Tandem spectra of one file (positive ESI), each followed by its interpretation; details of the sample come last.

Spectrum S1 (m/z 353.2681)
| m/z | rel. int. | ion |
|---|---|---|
| 67.054 | 443 | C5H7+ |
| 79.054 | 260 | C6H7+ |
| 81.070 | 679 | C6H9+ |
| 93.070 | 499 | C7H9+ |
| 95.085 | 686 | C7H11+ |
| 107.085 | 447 | C8H11+ |
| 109.101 | 341 | C8H13+ |
| 121.101 | 439 |  |
| 123.117 | 186 | C9H15+ |
| 131.085 | 233 | C10H11+ |
| 135.117 | 408 | C10H15+ |
| 145.101 | 189 | C11H13+ |
| 147.117 | 164 | C11H15+ |
| 149.132 | 368 | C11H17+ |
| 159.117 | 184 | C12H15+ |
| 161.132 | 181 | C12H17+ |
| 163.148 | 288 | C12H19+ |
| 173.132 | 263 | C13H17+ |
| 187.148 | 172 | C14H19+ |
| 243.210 | 471 | C18H27+ |
| 261.220 | 999 | C18H29O+ loss of C3H8O3 |
| 262.224 | 238 |  |
Annotation: Tentatively the lipid MG 18:3 (C21H36O4, [M+H]+). RT = 5.0 min

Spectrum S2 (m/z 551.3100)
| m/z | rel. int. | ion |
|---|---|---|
| 81.070 | 189 | C6H9+ |
| 83.085 | 145 | C6H11+ |
| 89.060 | 207 |  |
| 95.085 | 198 | C7H11+ |
| 97.065 | 131 | C6H9O+ |
| 97.101 | 241 | C7H13+ |
| 99.044 | 139 | C5H7O2+ |
| 107.085 | 220 | C8H11+ |
| 109.101 | 172 | C8H13+ |
| 111.080 | 151 | C7H11O+ |
| 119.085 | 138 | C9H11+ |
| 123.081 | 162 |  |
| 125.096 | 371 |  |
| 133.086 | 134 |  |
| 149.098 | 157 |  |
| 189.115 | 190 |  |
| 227.127 | 261 | C12H19O4+ |
| 291.194 | 182 | C18H27O3+ |
| 307.187 | 145 |  |
| 321.208 | 132 | C19H29O4+ |
| 447.349 | 146 | C28H47O4+ |
| 551.318 | 999 | C30H48O7P+ (precursor) |
Annotation: Tentative composition C30H48O7P+. Another ion of the same compound would help confirm this. RT = 5.0 min

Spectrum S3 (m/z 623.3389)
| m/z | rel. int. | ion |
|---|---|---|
| 81.070 | 73 | C6H9+ |
| 83.086 | 96 | C6H11+ |
| 87.044 | 68 | C4H7O2+ |
| 89.060 | 192 | C4H9O2+ |
| 93.070 | 61 | C7H9+ |
| 95.085 | 68 | C7H11+ |
| 97.101 | 156 | C7H13+ |
| 107.085 | 105 | C8H11+ |
| 109.101 | 67 | C8H13+ |
| 123.117 | 66 | C9H15+ |
| 125.096 | 238 |  |
| 133.086 | 129 | C6H13O3+ |
| 133.101 | 59 | C10H13+ |
| 189.112 | 144 | C9H17O4+ |
| 209.115 | 313 | C10H18NaO3+ |
| 211.094 | 280 | C9H16NaO4+ |
| 223.130 | 63 | C11H20NaO3+ |
| 227.127 | 223 |  |
| 435.235 | 237 |  |
| 436.240 | 69 |  |
| 437.213 | 168 |  |
| 623.338 | 999 | C31H52NaO11+ (precursor) |
Annotation: Likely formula C31H52O11 ([M+Na]+, ion C31H52NaO11+). This scan alone may not settle the call. RT = 5.0 min

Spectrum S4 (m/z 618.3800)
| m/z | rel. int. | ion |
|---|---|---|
| 81.070 | 147 | C6H9+ |
| 83.085 | 165 | C6H11+ |
| 89.060 | 95 | C4H9O2+ |
| 95.085 | 100 | C7H11+ |
| 97.101 | 327 | C7H13+ |
| 107.085 | 146 | C8H11+ |
| 109.101 | 92 | C8H13+ |
| 111.080 | 111 | C7H11O+ |
| 123.117 | 182 | C9H15+ |
| 125.096 | 540 |  |
| 133.101 | 102 | C10H13+ |
| 153.091 | 99 |  |
| 171.101 | 113 | C9H15O3+ |
| 189.112 | 495 | C9H17O4+ |
| 213.112 | 128 | C11H17O4+ |
| 227.127 | 999 | C12H19O4+ |
| 228.131 | 119 |  |
| 245.137 | 121 | C12H21O5+ |
| 397.222 | 239 | C21H33O7+ |
| 413.254 | 300 | C22H37O7+ |
| 415.231 | 208 | C21H35O8+ |
| 583.348 | 124 | C31H51O10+ loss of H2O + NH3 |
Annotation: Tentative composition C31H56NO11+. RT = 5.0 min

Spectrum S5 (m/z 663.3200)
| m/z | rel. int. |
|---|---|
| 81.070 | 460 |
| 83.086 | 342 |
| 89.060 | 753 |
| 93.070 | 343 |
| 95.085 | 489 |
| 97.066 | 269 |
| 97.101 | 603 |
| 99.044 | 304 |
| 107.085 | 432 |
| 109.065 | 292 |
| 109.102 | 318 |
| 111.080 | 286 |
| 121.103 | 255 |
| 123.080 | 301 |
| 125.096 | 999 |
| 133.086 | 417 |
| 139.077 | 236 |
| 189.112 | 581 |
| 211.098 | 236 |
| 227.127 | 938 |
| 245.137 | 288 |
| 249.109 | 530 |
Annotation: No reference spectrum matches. Tentative formulas, best first: C31H51O15+, score 0.33. By mass alone: 109.102 C8H13+, 107.085 C8H11+, 97.101 C7H13+, 95.085 C7H11+, 93.070 C7H9+, 89.060 C4H9O2+, 83.086 C6H11+, 81.070 C6H9+. Possible markers: 89.060 (polyethylene glycol unit). RT = 5.0 min

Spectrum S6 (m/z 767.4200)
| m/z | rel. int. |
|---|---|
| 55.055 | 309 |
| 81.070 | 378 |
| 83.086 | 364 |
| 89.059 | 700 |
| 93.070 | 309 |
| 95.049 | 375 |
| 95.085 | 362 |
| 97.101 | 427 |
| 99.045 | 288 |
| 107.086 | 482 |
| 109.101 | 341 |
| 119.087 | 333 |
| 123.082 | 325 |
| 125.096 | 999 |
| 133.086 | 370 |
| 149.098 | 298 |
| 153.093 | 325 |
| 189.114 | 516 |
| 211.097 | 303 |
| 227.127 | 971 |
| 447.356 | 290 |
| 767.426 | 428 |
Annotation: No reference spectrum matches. No formula scored well. By mass alone: 109.101 C8H13+, 107.086 C8H11+, 99.045 C5H7O2+, 97.101 C7H13+, 95.085 C7H11+, 93.070 C7H9+, 89.059 C4H9O2+, 83.086 C6H11+, 81.070 C6H9+, 55.055 C4H7+. Possible markers: 89.059 (polyethylene glycol unit). RT = 5.0 min

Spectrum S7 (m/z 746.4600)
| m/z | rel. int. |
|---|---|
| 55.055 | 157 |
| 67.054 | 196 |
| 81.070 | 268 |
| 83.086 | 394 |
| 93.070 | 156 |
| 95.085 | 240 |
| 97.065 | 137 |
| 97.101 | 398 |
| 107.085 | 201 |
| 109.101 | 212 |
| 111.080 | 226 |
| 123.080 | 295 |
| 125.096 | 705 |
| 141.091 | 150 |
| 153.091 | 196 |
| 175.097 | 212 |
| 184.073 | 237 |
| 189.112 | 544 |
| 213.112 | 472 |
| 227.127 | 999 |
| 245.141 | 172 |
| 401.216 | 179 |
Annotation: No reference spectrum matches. No formula scored well. By mass alone: 109.101 C8H13+, 107.085 C8H11+, 97.101 C7H13+, 95.085 C7H11+, 93.070 C7H9+, 83.086 C6H11+, 81.070 C6H9+, 67.054 C5H7+, 55.055 C4H7+. RT = 5.0 min

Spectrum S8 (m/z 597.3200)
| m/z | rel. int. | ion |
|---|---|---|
| 81.070 | 556 | C6H9+ |
| 83.086 | 439 | C6H11+ |
| 89.060 | 649 | C4H9O2+ |
| 93.070 | 494 | C7H9+ |
| 95.049 | 423 | C6H7O+ |
| 95.085 | 600 | C7H11+ |
| 97.101 | 616 | C7H13+ |
| 99.044 | 491 | C5H7O2+ |
| 107.049 | 432 | C7H7O+ |
| 107.085 | 596 | C8H11+ |
| 109.065 | 458 | C7H9O+ |
| 109.101 | 614 | C8H13+ |
| 121.101 | 361 |  |
| 123.080 | 366 |  |
| 125.096 | 999 |  |
| 133.086 | 374 | C6H13O3+ |
| 153.091 | 404 |  |
| 165.091 | 353 | C10H13O2+ |
| 187.111 | 364 | C13H15O+ |
| 189.114 | 630 |  |
| 227.127 | 810 |  |
| 447.347 | 355 |  |
Annotation: Tentative composition C29H50NaO11+. Another ion of the same compound would help confirm this. RT = 5.0 min

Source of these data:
Sample origin: Homo sapiens
Instrument: Q Exactive
Preparation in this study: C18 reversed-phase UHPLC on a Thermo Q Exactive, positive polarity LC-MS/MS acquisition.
Method: C18 RP-UHPLC, positive mode, Q Exactive
Material: feces
Project: ONR HumanStudy
Accession: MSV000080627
